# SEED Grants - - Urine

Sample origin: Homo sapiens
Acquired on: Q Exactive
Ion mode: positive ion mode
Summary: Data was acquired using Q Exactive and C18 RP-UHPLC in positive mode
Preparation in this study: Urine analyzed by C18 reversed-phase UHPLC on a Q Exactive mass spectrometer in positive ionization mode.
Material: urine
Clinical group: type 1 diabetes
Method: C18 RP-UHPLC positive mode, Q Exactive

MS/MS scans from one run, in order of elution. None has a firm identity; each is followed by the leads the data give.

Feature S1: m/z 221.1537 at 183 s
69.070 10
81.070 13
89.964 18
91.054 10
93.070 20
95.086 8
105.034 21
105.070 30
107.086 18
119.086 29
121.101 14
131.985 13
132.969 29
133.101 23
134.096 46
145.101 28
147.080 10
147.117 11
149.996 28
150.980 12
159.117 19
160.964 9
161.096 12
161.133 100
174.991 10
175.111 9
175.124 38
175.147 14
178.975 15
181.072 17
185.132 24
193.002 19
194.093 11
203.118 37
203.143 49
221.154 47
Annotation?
Likely formula C14H20O2 ([M+H]+, ion C14H21O2+).
Annotated peaks: 69.070 = C5H9+ | 81.070 = C6H9+ | 91.054 = C7H7+ | 93.070 = C7H9+ | 95.086 = C7H11+ | 105.034 = C7H5O+ | 105.070 = C8H9+ | 107.086 = C8H11+ | 119.086 = C9H11+ | 121.101 = C9H13+ | 133.101 = C10H13+ loss of C4H8O2 | 145.101 = C11H13+ loss of C3H8O2 | 147.080 = C10H11O+ loss of C4H10O | 147.117 = C11H15+ loss of C3H6O2 | 159.117 = C12H15+ loss of C2H6O2 | 161.096 = C11H13O+ loss of C3H8O | 161.133 = C12H17+ loss of C2H4O2 | 175.111 = C12H15O+ loss of C2H6O | 185.132 = C14H17+ loss of 2 H2O | 203.143 = C14H19O+ loss of H2O | 221.154 = precursor

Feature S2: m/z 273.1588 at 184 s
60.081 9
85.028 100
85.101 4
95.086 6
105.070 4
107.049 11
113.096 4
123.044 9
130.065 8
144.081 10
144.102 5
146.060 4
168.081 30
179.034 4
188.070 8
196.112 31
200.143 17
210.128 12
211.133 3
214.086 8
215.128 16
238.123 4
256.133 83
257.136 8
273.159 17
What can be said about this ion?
Probably not a sample metabolite as such: calcium adduct ion, CaC10H28NO3Na+.

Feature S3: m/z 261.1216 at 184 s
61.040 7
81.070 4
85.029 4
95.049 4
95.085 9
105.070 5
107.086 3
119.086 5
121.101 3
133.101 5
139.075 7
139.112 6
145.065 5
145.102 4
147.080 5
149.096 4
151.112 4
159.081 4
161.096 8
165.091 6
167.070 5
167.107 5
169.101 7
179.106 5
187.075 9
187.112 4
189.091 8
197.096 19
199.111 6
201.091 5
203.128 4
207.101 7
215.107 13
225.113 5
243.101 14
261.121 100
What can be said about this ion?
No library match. Formula: undetermined. By mass alone: 167.107 C10H15O2+, 151.112 C10H15O+, 149.096 C10H13O+, 139.112 C9H15O+, 133.101 C10H13+, 121.101 C9H13+, 119.086 C9H11+, 107.086 C8H11+, 105.070 C8H9+, 95.085 C7H11+, 95.049 C6H7O+, 85.029 C4H5O2+, 81.070 C6H9+.
